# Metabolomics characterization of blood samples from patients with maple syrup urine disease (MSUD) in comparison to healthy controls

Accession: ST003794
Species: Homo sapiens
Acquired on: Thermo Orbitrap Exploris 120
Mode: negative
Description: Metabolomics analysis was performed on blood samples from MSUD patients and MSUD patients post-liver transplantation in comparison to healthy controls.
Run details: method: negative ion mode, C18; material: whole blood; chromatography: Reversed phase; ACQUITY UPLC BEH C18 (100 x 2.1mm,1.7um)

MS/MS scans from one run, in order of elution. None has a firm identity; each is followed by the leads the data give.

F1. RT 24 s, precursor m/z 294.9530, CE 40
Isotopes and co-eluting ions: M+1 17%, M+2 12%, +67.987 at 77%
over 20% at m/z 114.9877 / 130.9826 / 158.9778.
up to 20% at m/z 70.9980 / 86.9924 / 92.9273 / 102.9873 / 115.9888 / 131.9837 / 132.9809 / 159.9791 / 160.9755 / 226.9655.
Likely inorganic or metal-containing ion.

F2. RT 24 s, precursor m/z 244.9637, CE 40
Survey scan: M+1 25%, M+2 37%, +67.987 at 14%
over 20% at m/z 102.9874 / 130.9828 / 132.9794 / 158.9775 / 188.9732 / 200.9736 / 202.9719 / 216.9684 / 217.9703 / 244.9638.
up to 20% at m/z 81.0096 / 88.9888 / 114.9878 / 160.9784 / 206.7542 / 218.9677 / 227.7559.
Likely inorganic or metal-containing ion.

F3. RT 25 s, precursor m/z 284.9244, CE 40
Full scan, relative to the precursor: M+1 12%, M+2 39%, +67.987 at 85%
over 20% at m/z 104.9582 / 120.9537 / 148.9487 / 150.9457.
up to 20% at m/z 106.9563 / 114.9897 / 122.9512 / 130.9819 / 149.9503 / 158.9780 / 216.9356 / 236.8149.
Likely inorganic or metal-containing ion.

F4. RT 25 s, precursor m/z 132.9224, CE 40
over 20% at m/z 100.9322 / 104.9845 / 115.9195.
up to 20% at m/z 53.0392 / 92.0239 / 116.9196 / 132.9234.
Likely inorganic or metal-containing ion. A better scan would help confirm this.

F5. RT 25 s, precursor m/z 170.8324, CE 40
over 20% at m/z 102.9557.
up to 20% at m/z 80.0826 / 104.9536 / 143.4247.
Likely inorganic or metal-containing ion. A better scan would help confirm this. The spectrum may be mixed.

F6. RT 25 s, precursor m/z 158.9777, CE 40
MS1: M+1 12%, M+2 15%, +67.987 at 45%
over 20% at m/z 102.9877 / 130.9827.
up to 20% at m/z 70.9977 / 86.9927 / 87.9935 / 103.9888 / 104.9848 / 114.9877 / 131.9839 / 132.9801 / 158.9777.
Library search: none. Formula: undetermined. Precursor loses CO to 130.9827, CO2 to 114.9877.

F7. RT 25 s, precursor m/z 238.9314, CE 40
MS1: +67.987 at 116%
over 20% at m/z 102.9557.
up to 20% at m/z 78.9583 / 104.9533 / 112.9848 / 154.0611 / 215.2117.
Likely inorganic or metal-containing ion.

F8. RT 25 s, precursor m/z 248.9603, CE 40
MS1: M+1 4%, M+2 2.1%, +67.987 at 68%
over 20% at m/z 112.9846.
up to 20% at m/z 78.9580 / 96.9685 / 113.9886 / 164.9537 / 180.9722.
Likely salt cluster ion: C4O4F6Na-. A better scan would help confirm this.

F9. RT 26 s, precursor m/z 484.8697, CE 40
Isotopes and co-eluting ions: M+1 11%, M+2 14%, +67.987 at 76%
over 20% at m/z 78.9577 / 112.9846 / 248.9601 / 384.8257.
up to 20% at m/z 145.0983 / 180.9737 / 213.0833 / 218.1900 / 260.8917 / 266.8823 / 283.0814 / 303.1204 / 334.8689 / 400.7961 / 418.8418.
Likely inorganic or metal-containing ion.

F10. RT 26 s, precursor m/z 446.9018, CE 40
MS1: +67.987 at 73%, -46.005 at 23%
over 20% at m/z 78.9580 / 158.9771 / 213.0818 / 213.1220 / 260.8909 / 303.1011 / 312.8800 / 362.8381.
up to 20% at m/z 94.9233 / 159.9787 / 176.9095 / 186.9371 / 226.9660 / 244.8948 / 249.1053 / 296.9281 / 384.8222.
Likely inorganic or metal-containing ion.

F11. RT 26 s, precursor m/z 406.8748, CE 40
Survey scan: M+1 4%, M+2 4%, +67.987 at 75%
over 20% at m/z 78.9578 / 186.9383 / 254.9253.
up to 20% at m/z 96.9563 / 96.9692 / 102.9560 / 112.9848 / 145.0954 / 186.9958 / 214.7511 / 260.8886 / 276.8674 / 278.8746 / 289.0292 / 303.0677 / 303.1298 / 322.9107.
Likely inorganic or metal-containing ion.

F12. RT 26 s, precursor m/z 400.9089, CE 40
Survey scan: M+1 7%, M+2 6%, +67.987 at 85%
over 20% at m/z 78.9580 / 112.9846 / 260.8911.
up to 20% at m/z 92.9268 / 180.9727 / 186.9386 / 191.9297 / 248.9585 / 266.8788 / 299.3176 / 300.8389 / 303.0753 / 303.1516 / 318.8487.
Likely inorganic or metal-containing ion.

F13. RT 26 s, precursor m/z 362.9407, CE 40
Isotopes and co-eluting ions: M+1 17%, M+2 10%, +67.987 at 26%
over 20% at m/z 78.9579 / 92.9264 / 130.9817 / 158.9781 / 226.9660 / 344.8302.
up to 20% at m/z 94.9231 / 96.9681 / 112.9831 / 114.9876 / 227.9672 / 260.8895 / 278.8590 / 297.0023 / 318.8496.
Likely inorganic or metal-containing ion.

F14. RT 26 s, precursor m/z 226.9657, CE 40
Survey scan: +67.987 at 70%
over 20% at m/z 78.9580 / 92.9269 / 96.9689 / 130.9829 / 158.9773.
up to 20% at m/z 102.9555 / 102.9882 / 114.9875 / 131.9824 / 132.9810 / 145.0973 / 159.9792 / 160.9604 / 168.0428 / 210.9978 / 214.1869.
Likely inorganic or metal-containing ion.

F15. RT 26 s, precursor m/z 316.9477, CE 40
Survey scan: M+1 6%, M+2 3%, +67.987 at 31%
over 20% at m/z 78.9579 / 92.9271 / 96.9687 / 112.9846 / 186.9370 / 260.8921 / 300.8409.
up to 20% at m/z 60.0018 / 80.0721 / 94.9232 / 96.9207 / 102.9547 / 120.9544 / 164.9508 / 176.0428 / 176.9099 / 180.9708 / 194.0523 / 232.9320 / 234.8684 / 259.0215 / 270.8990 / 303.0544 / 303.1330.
Likely inorganic or metal-containing ion.

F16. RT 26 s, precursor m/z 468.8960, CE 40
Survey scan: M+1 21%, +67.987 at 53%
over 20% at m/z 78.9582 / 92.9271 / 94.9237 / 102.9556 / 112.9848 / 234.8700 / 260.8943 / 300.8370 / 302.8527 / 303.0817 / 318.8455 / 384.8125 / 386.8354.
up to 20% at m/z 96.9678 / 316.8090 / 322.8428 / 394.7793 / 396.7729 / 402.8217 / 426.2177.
Likely inorganic or metal-containing ion.
